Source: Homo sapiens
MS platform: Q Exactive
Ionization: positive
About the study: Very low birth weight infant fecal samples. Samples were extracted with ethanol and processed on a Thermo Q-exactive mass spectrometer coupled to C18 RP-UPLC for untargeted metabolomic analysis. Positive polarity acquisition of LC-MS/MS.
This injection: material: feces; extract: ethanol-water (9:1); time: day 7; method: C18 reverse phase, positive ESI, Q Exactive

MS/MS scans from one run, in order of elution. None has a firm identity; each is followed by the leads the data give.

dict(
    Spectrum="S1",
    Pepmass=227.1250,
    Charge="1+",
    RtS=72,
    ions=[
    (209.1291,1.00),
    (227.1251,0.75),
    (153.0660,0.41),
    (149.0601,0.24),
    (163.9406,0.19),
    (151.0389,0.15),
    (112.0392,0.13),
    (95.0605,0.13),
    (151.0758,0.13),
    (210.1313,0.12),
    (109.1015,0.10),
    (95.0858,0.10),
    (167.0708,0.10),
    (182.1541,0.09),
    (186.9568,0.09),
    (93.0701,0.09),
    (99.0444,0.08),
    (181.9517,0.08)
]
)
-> Best ion formula, uncertain: C10H20NaO4+. The call may need more than this one scan.

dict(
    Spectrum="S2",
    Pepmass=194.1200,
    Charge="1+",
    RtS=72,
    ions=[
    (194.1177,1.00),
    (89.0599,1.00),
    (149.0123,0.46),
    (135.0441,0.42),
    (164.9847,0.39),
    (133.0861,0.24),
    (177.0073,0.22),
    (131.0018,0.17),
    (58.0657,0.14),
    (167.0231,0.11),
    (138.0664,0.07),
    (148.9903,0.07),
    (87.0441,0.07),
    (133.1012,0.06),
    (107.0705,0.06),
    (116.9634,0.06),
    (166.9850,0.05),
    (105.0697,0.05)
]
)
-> Likely formula C11H15NO2 ([M+H]+, ion C11H16NO2+).

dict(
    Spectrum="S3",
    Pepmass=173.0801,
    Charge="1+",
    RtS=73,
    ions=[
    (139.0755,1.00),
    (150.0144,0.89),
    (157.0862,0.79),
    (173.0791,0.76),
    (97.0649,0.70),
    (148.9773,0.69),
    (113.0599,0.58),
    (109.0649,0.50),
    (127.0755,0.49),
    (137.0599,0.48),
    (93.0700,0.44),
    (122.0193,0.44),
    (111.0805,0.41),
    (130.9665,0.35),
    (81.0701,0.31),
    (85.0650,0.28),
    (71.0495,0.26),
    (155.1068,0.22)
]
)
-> Losses from the precursor: 2 H2O to 137.0599, CH2O2 to 127.0755, C2H4O2 to 113.0599, CH2O2 + H2O to 109.0649. Low-mass fragments fit 157.0862 C8H13O3+, 113.0599 C6H9O2+, 97.0649 C6H9O+, 93.0700 C7H9+, 85.0650 C5H9O+, 81.0701 C6H9+, 71.0495 C4H7O+.

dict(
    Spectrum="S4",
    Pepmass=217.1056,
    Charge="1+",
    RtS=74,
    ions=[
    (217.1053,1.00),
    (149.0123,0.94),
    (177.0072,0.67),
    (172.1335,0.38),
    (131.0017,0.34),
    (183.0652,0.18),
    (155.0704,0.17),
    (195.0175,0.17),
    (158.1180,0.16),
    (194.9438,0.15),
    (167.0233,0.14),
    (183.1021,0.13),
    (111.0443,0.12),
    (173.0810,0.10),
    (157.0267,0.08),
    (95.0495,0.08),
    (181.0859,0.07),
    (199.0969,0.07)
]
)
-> Best ion formula, uncertain: C9H14N4NaO+. A better scan would help confirm this. Much of the strong signal is not assigned to this ion.

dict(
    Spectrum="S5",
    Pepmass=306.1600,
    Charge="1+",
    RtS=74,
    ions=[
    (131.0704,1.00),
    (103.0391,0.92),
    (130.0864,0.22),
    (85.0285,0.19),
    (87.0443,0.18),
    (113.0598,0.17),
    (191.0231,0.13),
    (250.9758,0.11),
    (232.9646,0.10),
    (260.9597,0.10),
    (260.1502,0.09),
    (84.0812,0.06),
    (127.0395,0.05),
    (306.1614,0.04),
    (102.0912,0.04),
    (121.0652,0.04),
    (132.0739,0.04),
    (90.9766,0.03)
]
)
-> Low-mass fragments fit 127.0395 C6H7O3+, 103.0391 C4H7O3+, 87.0443 C4H7O2+, 85.0285 C4H5O2+, 84.0812 C5H10N+.

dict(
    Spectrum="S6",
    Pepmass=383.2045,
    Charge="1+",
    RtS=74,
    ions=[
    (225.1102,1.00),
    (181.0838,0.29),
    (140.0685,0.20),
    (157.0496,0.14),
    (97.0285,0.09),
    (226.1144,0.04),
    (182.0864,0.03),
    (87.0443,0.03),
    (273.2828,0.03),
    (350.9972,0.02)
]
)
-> Tentative formulas, best first: C18H32NaO7+ (68% of fragment height). Low-mass fragments fit 97.0285 C5H5O2+.

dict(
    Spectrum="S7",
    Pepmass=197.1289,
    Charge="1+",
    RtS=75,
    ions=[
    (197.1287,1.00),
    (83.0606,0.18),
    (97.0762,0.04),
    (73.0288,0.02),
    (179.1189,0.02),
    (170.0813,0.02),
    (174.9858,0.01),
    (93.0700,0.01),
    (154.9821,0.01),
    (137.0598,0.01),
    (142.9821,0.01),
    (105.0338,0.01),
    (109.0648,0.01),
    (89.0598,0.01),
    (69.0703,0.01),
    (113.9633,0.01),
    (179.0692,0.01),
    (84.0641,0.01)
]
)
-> Likely formula C10H16N2O2 ([M+H]+, ion C10H17N2O2+). (p = 0.87).
Peaks: 69.0703 C5H9+ (loss of C5H8N2O2) | 73.0288 C3H5O2+ (loss of C7H12N2) | 83.0606 C4H7N2+ (loss of C6H10O2) | 93.0700 C7H9+ (loss of C3H8N2O2) | 97.0762 C5H9N2+ (loss of C5H8O2) | 105.0338 C7H5O+ (loss of C3H12N2O) | 109.0648 C7H9O+ (loss of C3H8N2O) | 137.0598 C8H9O2+ (loss of C2H8N2) | 179.1189 C10H15N2O+ (loss of H2O) | 197.1287 precursor

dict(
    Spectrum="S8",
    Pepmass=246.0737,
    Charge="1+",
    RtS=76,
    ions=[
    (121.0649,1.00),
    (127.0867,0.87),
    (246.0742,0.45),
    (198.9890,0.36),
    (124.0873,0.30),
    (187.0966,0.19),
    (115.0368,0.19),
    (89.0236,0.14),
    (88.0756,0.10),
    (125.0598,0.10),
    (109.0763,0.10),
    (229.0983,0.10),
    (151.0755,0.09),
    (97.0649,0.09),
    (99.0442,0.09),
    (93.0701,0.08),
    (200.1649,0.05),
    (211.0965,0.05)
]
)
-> Best ion formula, uncertain: C11H13NNaO4+. A better scan would help confirm this.
